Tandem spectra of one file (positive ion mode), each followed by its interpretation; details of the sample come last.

{"title": "F1", "precursor_mz": 415.2700, "z": "1+", "mass_to_charge": [209.117,125.096,99.044,183.138,107.086,153.091,109.065,123.080,71.049,125.060], "I": [1.00,0.44,0.42,0.37,0.31,0.29,0.26,0.24,0.24,0.23], "annotation": ["C12H17O3+","","C5H7O2+","C11H19O2+","C8H11+","C9H13O2+","C7H9O+","","C4H7O+","C7H9O2+"]}
Assignment: Best ion formula, uncertain: C22H39O7+. This spectrum alone may not be enough to confirm it. Eluted at 159 s.

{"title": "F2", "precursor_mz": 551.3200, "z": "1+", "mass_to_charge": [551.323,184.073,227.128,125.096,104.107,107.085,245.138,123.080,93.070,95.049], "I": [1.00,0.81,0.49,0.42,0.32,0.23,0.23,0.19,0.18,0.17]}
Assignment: Low-mass fragments fit 107.085 C8H11+, 104.107 C5H14NO+, 95.049 C6H7O+, 93.070 C7H9+. Possible markers: 104.107 (choline). Formula: undetermined. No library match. Eluted at 168 s.

{"title": "F3", "precursor_mz": 395.2434, "z": "1+", "mass_to_charge": [125.096,99.044,395.241,127.112,107.086,109.065,93.070,95.086,155.107,123.080], "I": [1.00,0.84,0.82,0.74,0.66,0.63,0.61,0.58,0.57,0.53], "annotation": ["","C5H7O2+","C22H35O6+ (precursor)","C8H15O+","C8H11+","C7H9O+","C7H9+","C7H11+","C9H15O2+",""]}
Assignment: Best ion formula, uncertain: C22H35O6+. Eluted at 160 s.
Chance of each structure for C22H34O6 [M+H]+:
CC1(C)OC2(CCC(C)(C3CCC(C4(C)CCC(=O)O4)O3)O2)C2(C)CCC1O2, p=23%
something else, p=77%

{"title": "F4", "precursor_mz": 355.2109, "z": "1+", "mass_to_charge": [355.211,125.096,85.065,83.086,111.080,107.086,99.044,109.065,123.080,95.086], "I": [1.00,0.93,0.82,0.81,0.74,0.67,0.66,0.63,0.59,0.59], "annotation": ["C19H31O6+ (precursor)","","C5H9O+","C6H11+","C7H11O+","C8H11+","C5H7O2+","C7H9O+","","C7H11+"]}
Assignment: Best ion formula, uncertain: C19H31O6+. Eluted at 163 s.

{"title": "F5", "precursor_mz": 403.2301, "z": "1+", "mass_to_charge": [123.080,243.123,187.097,151.075,217.143,385.222,125.096,81.070,141.091,95.086], "I": [1.00,0.52,0.36,0.36,0.34,0.34,0.30,0.30,0.29,0.29], "annotation": ["","C12H19O5+","C9H15O4+","C9H11O2+","C11H21O4+","C20H33O7+","","C6H9+","C8H13O2+","C7H11+"]}
Assignment: Best ion formula, uncertain: C20H35O8+. Another ion of the same compound would help confirm this. Eluted at 165 s.

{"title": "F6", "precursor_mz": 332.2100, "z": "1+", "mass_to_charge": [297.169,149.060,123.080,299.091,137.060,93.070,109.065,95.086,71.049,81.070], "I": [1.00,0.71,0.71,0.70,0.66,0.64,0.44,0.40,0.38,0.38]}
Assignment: Low-mass fragments fit 109.065 C7H9O+, 95.086 C7H11+, 93.070 C7H9+, 81.070 C6H9+, 71.049 C4H7O+. Formula: undetermined. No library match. Eluted at 162 s.

{"title": "F7", "precursor_mz": 377.2300, "z": "1+", "mass_to_charge": [95.049,153.091,59.050,125.096,99.044,111.080,107.086,71.049,93.070,109.065], "I": [1.00,0.83,0.65,0.65,0.61,0.57,0.54,0.45,0.42,0.40], "annotation": ["C6H7O+","C9H13O2+","C3H7O+","","C5H7O2+","C7H11O+","C8H11+","C4H7O+","C7H9+","C7H9O+"]}
Assignment: Best ion formula, uncertain: C22H33O5+. Another ion of the same compound would help confirm this. Eluted at 160 s.

{"title": "F8", "precursor_mz": 373.2200, "z": "1+", "mass_to_charge": [83.086,125.096,97.101,111.080,55.055,175.097,311.221,107.085,293.210,211.169], "I": [1.00,0.70,0.52,0.42,0.37,0.36,0.32,0.31,0.29,0.28], "annotation": ["C6H11+","","C7H13+","C7H11O+","C4H7+","C8H15O4+","C18H31O4+","C8H11+","C18H29O3+","C13H23O2+"]}
Assignment: Likely formula C19H32O7 ([M+H]+, ion C19H33O7+). Eluted at 164 s.

{"title": "F9", "precursor_mz": 493.2800, "z": "1+", "mass_to_charge": [493.279,227.128,125.096,107.086,245.138,123.080,99.044,151.075,271.117,59.050], "I": [1.00,0.37,0.23,0.15,0.14,0.13,0.12,0.12,0.12,0.11], "annotation": ["C27H41O8+ (precursor)","C12H19O4+","","C8H11+","C12H21O5+","","C5H7O2+","C9H11O2+","C13H19O6+","C3H7O+"]}
Assignment: Best ion formula, uncertain: C27H41O8+. Eluted at 159 s.

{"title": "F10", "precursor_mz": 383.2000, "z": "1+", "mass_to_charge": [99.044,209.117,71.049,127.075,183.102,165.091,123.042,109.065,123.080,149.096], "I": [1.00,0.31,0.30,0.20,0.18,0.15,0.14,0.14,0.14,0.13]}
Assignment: Low-mass fragments fit 109.065 C7H9O+, 99.044 C5H7O2+, 71.049 C4H7O+. Candidate ion formulas, none certain: C19H31N2O4S+ (91% of fragment height). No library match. Eluted at 165 s.

{"title": "F11", "precursor_mz": 211.1690, "z": "1+", "mass_to_charge": [99.044,135.080,149.060,133.101,107.085,93.070,105.033,71.049,153.091,193.122], "I": [1.00,0.87,0.61,0.49,0.40,0.39,0.36,0.35,0.28,0.26], "annotation": ["C5H7O2+","","","","C8H11+","C7H9+","","C4H7O+","C9H13O2+",""]}
Assignment: Likely formula C13H22O2 ([M+H]+, ion C13H23O2+). Eluted at 161 s.

{"title": "F12", "precursor_mz": 387.2022, "z": "1+", "mass_to_charge": [83.086,175.097,111.080,143.070,125.096,69.070,213.112,387.200,157.086,55.055], "I": [1.00,0.54,0.53,0.37,0.33,0.32,0.32,0.31,0.25,0.23], "annotation": ["C6H11+","C8H15O4+","C7H11O+","C7H11O3+","","C5H9+","C11H17O4+","C19H31O8+ (precursor)","C8H13O3+","C4H7+"]}
Assignment: Best ion formula, uncertain: C19H31O8+. A better scan would help confirm this. Eluted at 162 s.

{"title": "F13", "precursor_mz": 422.2375, "z": "1+", "mass_to_charge": [213.112,227.128,387.202,245.138,217.107,83.086,231.123,175.097,143.070,125.096], "I": [1.00,0.64,0.62,0.55,0.51,0.48,0.47,0.43,0.33,0.32], "annotation": ["C11H17O4+","C12H19O4+","C19H31O8+","C12H21O5+","C10H17O5+","C6H11+","C11H19O5+","C8H15O4+","C7H11O3+",""]}
Assignment: Best ion formula, uncertain: C19H36NO9+. Eluted at 162 s.

{"title": "F14", "precursor_mz": 357.1300, "z": "1+", "mass_to_charge": [99.044,109.065,183.102,107.085,125.096,137.060,123.080,95.086,59.050,153.091], "I": [1.00,0.85,0.75,0.71,0.68,0.67,0.67,0.64,0.64,0.60], "annotation": ["C5H7O2+","C7H9O+","C10H15O3+","C8H11+","","C8H9O2+","","C7H11+","C3H7O+","C9H13O2+"]}
Assignment: Best ion formula, uncertain: C18H22NaO6+. Eluted at 160 s.

{"title": "F15", "precursor_mz": 402.2500, "z": "1+", "mass_to_charge": [349.201,167.070,99.044,123.080,165.091,183.102,125.096,107.085,167.107,331.190], "I": [1.00,0.94,0.62,0.59,0.57,0.52,0.51,0.42,0.42,0.42], "annotation": ["C20H29O5+","C9H11O3+","C5H7O2+","","C10H13O2+","C10H15O3+","","C8H11+","C10H15O2+","C20H27O4+"]}
Assignment: Best ion formula, uncertain: C20H36NO7+. Eluted at 161 s.

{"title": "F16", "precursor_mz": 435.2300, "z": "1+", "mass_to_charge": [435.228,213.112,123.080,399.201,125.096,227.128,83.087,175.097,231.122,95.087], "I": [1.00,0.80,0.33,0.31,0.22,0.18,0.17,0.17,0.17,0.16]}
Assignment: Best ion formula, uncertain: C26H36KO3+. Another ion of the same compound would help confirm this. Eluted at 163 s.

{"title": "F17", "precursor_mz": 471.2012, "z": "1+", "mass_to_charge": [309.148,137.060,310.151,133.065,162.068,161.060,107.049,235.075,185.096,147.080], "I": [1.00,0.23,0.22,0.17,0.16,0.15,0.14,0.11,0.09,0.08], "annotation": ["C20H21O3+","C8H9O2+","","C9H9O+","C10H10O2+•","C10H9O2+","C7H7O+","C16H11O2+","C13H13O+","C10H11O+"]}
Assignment: Best ion formula, uncertain: C26H31O8+. Eluted at 166 s.

{"title": "F18", "precursor_mz": 302.1952, "z": "1+", "mass_to_charge": [153.091,86.060,256.154,104.071,125.096,238.144,85.065,137.060,99.044,171.102], "I": [1.00,0.58,0.58,0.46,0.33,0.28,0.28,0.26,0.20,0.20], "annotation": ["C9H13O2+","C4H8NO+","C13H22NO4+","C4H10NO2+","","C13H20NO3+","C5H9O+","C8H9O2+","C5H7O2+","C9H15O3+"]}
Assignment: Likely formula C15H27NO5 ([M+H]+, ion C15H28NO5+). Eluted at 167 s.

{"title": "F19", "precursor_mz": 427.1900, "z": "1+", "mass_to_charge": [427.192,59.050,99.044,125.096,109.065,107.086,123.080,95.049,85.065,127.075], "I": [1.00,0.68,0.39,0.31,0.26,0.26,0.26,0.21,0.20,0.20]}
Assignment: Candidate ion formulas, none certain: C28H27O4+ (100% of fragment height). Assuming C28H27O4+: peaks explained: 127.075 C7H11O2+, 109.065 C7H9O+, 107.086 C8H11+, 99.044 C5H7O2+, 95.049 C6H7O+, 85.065 C5H9O+, 59.050 C3H7O+. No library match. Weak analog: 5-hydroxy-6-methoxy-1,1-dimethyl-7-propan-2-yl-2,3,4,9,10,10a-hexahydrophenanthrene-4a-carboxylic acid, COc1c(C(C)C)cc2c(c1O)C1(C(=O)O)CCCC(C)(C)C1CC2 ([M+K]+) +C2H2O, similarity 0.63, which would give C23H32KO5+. Eluted at 164 s.

{"title": "F20", "precursor_mz": 464.2457, "z": "1+", "mass_to_charge": [139.075,227.128,245.138,167.070,125.096,189.112,429.211,97.101,241.107,411.200], "I": [1.00,0.88,0.73,0.71,0.44,0.37,0.34,0.25,0.22,0.21], "annotation": ["C8H11O2+","C12H19O4+","C12H21O5+","C9H11O3+","","C9H17O4+","C21H33O9+","C7H13+","C12H17O5+","C21H31O8+"]}
Assignment: Best ion formula, uncertain: C21H38NO10+. Eluted at 159 s.

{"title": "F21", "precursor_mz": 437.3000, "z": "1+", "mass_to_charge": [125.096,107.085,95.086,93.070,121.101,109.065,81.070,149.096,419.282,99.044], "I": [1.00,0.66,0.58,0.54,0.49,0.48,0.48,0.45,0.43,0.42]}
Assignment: Low-mass fragments fit 109.065 C7H9O+, 107.085 C8H11+, 99.044 C5H7O2+, 95.086 C7H11+, 93.070 C7H9+, 81.070 C6H9+. Formula: undetermined. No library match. Eluted at 169 s.

{"title": "F22", "precursor_mz": 478.2400, "z": "1+", "mass_to_charge": [281.153,211.075,125.096,107.086,282.157,99.044,59.050,123.080,227.128,85.028], "I": [1.00,0.49,0.42,0.25,0.22,0.22,0.21,0.20,0.20,0.18], "annotation": ["C19H21O2+","C14H11O2+","","C8H11+","","C5H7O2+","C3H7O+","","C12H19O4+","C4H5O2+"]}
Assignment: Likely formula C25H32O8 ([M+NH4]+, ion C25H36NO8+). Eluted at 160 s.

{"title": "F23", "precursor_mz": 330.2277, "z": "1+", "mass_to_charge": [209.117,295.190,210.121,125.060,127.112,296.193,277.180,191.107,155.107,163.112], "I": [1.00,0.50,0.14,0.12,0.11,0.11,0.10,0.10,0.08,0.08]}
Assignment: Likely formula C17H28O5 ([M+NH4]+, ion C17H32NO5+). Some main peaks are unassigned, so the spectrum may be mixed. Eluted at 163 s.

{"title": "F24", "precursor_mz": 374.2916, "z": "1+", "mass_to_charge": [311.221,211.169,125.096,293.210,193.159,127.112,155.107,107.086,99.044,123.080], "I": [1.00,0.79,0.71,0.68,0.54,0.53,0.49,0.48,0.43,0.38], "annotation": ["C18H31O4+","C13H23O2+","","C18H29O3+","C13H21O+","C8H15O+","C9H15O2+","C8H11+","C5H7O2+",""]}
Assignment: Likely formula C20H36O5 ([M+NH4]+, ion C20H40NO5+). A better scan would help confirm this. Eluted at 162 s.

{"title": "F25", "precursor_mz": 327.2165, "z": "1+", "mass_to_charge": [163.112,249.185,127.112,99.044,155.107,205.122,97.065,71.049,223.133,95.086], "I": [1.00,0.60,0.39,0.37,0.29,0.29,0.26,0.25,0.25,0.25], "annotation": ["C11H15O+","C16H25O2+","C8H15O+","C5H7O2+","C9H15O2+","","C6H9O+","C4H7O+","C13H19O3+","C7H11+"]}
Assignment: Likely formula C18H30O5 ([M+H]+, ion C18H31O5+). Eluted at 169 s.

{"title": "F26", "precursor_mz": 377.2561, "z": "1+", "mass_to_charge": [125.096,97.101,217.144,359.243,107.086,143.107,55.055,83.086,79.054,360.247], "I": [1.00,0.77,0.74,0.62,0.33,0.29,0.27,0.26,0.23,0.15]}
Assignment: Low-mass fragments fit 143.107 C8H15O2+, 107.086 C8H11+, 97.101 C7H13+, 83.086 C6H11+, 79.054 C6H7+, 55.055 C4H7+. Candidate ion formulas, none certain: C18H38N2O4P+ (82% of fragment height). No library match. Eluted at 168 s.

{"title": "F27", "precursor_mz": 358.2593, "z": "1+", "mass_to_charge": [209.117,127.112,155.107,295.190,125.096,107.086,95.085,153.091,99.044,109.065], "I": [1.00,0.80,0.79,0.78,0.71,0.58,0.57,0.56,0.53,0.46], "annotation": ["","C8H15O+","C9H15O2+","C17H27O4+","","C8H11+","C7H11+","C9H13O2+","C5H7O2+","C7H9O+"]}
Assignment: Best ion formula, uncertain: C19H36NO5+. Eluted at 164 s.

{"title": "F28", "precursor_mz": 391.2336, "z": "1+", "mass_to_charge": [83.086,373.222,125.096,97.101,245.138,111.080,175.097,189.112,55.055,157.086], "I": [1.00,0.66,0.66,0.53,0.52,0.48,0.46,0.37,0.29,0.28], "annotation": ["C6H11+","C19H33O7+","","C7H13+","C12H21O5+","C7H11O+","C8H15O4+","C9H17O4+","C4H7+","C8H13O3+"]}
Assignment: Best ion formula, uncertain: C19H35O8+. Eluted at 165 s.

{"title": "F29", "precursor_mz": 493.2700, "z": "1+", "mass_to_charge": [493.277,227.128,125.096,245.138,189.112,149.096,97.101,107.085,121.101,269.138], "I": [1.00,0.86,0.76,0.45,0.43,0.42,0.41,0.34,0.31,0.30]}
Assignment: Candidate ion formulas, none certain: C29H37N2O5+ (100% of fragment height). Top candidate: [M+H]+ of C29H36N2O5. Assuming C29H37N2O5+: main product ions: 269.138 C14H21O5+, 245.138 C12H21O5+, 227.128 C12H19O4+, 189.112 C9H17O4+, 107.085 C8H11+, 97.101 C7H13+. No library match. Eluted at 165 s.

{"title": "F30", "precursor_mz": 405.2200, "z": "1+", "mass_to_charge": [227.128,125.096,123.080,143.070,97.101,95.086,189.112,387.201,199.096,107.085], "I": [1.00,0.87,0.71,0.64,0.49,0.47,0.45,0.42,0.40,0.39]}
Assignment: Low-mass fragments fit 143.070 C7H11O3+, 107.085 C8H11+, 97.101 C7H13+, 95.086 C7H11+. Formula: undetermined. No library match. Eluted at 165 s.

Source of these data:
Organism or sample type: Homo sapiens
Acquired on: Q Exactive
Extract: ethanol-water (9:1)
Time: day 5
Method: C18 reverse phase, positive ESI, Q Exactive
Material: oral cavity swab
Tags: SEED, untargeted metabolomics, fecal
